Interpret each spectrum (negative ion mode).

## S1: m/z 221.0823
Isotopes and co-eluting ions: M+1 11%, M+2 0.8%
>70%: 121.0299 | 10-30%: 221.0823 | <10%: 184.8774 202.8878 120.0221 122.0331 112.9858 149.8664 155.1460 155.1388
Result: Ranked ion formulas (unconfirmed): C12H13O4-, score 0.93. Top candidate: [M-H]- of C12H14O4. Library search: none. RT 386 s. Energy setting: 40.

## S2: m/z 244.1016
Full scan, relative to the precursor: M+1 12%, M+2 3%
>70%: 244.1017 [C11H18NO3S- precursor] | 30-70%: 79.9576 | 10-30%: 80.9654 [HO3S-] 136.1135 [C9H14N-] 106.9812 [C2H3O3S-] | <10%: 179.9919 194.9112 60.0398 136.9979 105.0866
Result: Tentative composition C11H18NO3S-. RT 426 s. Energy setting: 40.

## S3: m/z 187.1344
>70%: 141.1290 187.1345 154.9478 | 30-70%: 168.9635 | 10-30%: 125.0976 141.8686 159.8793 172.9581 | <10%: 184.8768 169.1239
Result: The ion is C10H19O3-. The spectrum may be mixed. RT 436 s. Energy setting: 40.

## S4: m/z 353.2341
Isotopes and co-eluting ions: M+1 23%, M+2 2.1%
>70%: 353.2341 [C20H33O5- precursor] | 30-70%: 167.1083 [C10H15O2-] | 10-30%: 236.1057 [C13H16O4-•] 221.1552 [C14H21O2-] 220.1476 [C14H20O2-•] 85.0297 [C4H5O2-] | <10%: 303.8041 139.1134 [C9H15O-] 197.1186 [C11H17O3-] 71.0140 [C3H3O2-]
Result: Tentative composition C20H33O5-. RT 448 s. Energy setting: 40.

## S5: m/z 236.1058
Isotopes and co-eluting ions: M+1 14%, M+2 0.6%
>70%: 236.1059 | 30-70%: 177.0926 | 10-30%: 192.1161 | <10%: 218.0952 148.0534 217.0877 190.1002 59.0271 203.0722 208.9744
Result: Precursor loses H2O to 218.0952, CO2 to 192.1161. No formula scored well. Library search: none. RT 448 s. Energy setting: 40.

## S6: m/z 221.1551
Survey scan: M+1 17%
>70%: 221.1552 [C14H21O2- precursor] | <10%: 164.0848 [C10H12O2-•] 205.1239 [C13H17O2- (loss of CH4)] 184.8771 207.1392 [C13H19O2- (loss of CH2)] 202.8880 127.0769 [C7H11O2- (loss of C7H10)]
Result: Tentatively 2,5-Di-tert-butylhydroquinone, CC(C)(C)c1cc(O)c(C(C)(C)C)cc1O (C14H22O2, [M-H]-). Class: Benzene and substituted derivatives. RT 449 s. Energy setting: 40.
Chance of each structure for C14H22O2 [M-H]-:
2,5-Di-tert-butylhydroquinone, CC(C)(C)c1cc(O)c(C(C)(C)C)cc1O: 65%
2,6-Di-tert-butylhydroquinone, CC(C)(C)c1cc(O)cc(C(C)(C)C)c1O: 6%
none of these: 29%

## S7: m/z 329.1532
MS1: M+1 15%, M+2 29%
>70%: 201.1139 [C10H17O4-] 171.1033 [C9H15O3-] | 30-70%: 236.1055 221.1550 [C14H21O2-] 293.1765 [C17H25O4- (loss of HCl)] | 10-30%: 125.0975 [C8H13O-] 127.1130 [C8H15O-] 139.1134 [C9H15O-] 293.2126 220.1482 [C14H20O2-•]
Result: Likely formula C17H26O4 ([M+Cl]-, ion C17H26ClO4-). A better scan would help confirm this. RT 449 s. Energy setting: 40.

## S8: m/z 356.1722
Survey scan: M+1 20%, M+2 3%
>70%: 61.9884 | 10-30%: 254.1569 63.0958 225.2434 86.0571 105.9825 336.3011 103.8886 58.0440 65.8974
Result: Tentative composition C17H26NO7-. A better scan would help confirm this. Much of the strong signal is not assigned to this ion. RT 449 s. Energy setting: 40.

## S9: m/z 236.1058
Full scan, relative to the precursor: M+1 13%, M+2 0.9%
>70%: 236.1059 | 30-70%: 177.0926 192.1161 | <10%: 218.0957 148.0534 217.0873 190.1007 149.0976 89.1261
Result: Precursor loses H2O to 218.0957, CO2 to 192.1161. No formula scored well. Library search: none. RT 452 s. Energy setting: 40.

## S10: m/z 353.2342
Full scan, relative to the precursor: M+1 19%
>70%: 353.2340 [C20H33O5- precursor] | 30-70%: 167.1083 [C10H15O2-] | 10-30%: 193.1237 [C12H17O2-] | <10%: 139.1133 [C9H15O-] 59.0139 [C2H3O2-] 71.0139 [C3H3O2-] 113.0975 [C7H13O-] 208.9733 303.8030 235.1349 [C14H19O3-]
Result: Tentatively the lipid FA 20:3;O3 (C20H34O5, [M-H]-). RT 453 s. Energy setting: 40.

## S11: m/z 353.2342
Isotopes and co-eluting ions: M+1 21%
>70%: 353.2342 [C20H33O5- precursor] | 10-30%: 127.0769 [C7H11O2-] 167.1084 [C10H15O2-] 85.0297 [C4H5O2-] | <10%: 139.1133 [C9H15O-] 59.0138 [C2H3O2-] 209.1187 [C12H17O3-] 195.1033 [C11H15O3-] 83.0505 [C5H7O-] 183.1028 [C10H15O3-]
Result: Tentatively the lipid FA 20:3;O3 (C20H34O5, [M-H]-). RT 462 s. Energy setting: 40.

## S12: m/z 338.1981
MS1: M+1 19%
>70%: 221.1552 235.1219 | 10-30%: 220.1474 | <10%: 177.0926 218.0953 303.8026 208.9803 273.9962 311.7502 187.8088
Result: Ranked ion formulas (unconfirmed): C18H28NO5-, score 0.88. Top candidate: [M-H]- of C18H29NO5. Assuming C18H28NO5-: fragment formulas: 221.1552 C14H21O2-, 177.0926 C11H13O2-. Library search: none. RT 463 s. Energy setting: 40.

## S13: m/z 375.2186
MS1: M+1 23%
>70%: 375.2183 [C22H31O5- precursor] | 30-70%: 109.0661 [C7H9O-] 69.0347 [C4H5O-] 295.2078 [C21H27O- (loss of CH4O4)] 149.0979 [C10H13O-] 83.0504 [C5H7O-] | 10-30%: 95.0506 [C6H7O-] 339.1974 [C22H27O3- (loss of 2 H2O)] 71.0504 [C4H7O-] 57.0346 [C3H5O-]
Result: Tentative composition C22H31O5-. RT 463 s. Energy setting: 40.

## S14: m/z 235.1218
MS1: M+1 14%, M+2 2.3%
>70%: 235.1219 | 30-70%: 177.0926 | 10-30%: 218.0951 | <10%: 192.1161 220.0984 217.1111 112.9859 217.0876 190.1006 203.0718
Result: Precursor loses NH3 to 218.0951, HNCO to 192.1161. No formula scored well. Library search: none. RT 464 s. Energy setting: 40.

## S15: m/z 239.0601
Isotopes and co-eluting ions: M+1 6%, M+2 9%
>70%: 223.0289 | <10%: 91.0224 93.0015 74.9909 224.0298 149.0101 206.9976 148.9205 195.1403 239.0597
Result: Ranked ion formulas (unconfirmed): C8H15O6S-, score 0.93. Top candidate: [M-H]- of C8H16O6S. Assuming C8H15O6S-: fragment formulas: 223.0289 C7H11O6S-, 149.0101 C4H5O6-, 93.0015 C2H5O2S-, 91.0224 C3H7OS-, 74.9909 C2H3OS-. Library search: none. RT 464 s. Energy setting: 40.

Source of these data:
Organism: Homo sapiens
Mass spectrometer: Thermo Q Exactive HF-X Orbitrap
Sample metadata: treatment: untreated control; method: reversed phase C18, negative mode; material: monocytes (cultured cells); chromatography: Reversed phase; ACQUITY UPLC BEH C18 (100 x 2.1mm,1.7um); sample source: Cultured cells
Dataset: Lactate activates trained immunity by fueling the tricarboxylic acid cycle and regulating histone lactylation
Repository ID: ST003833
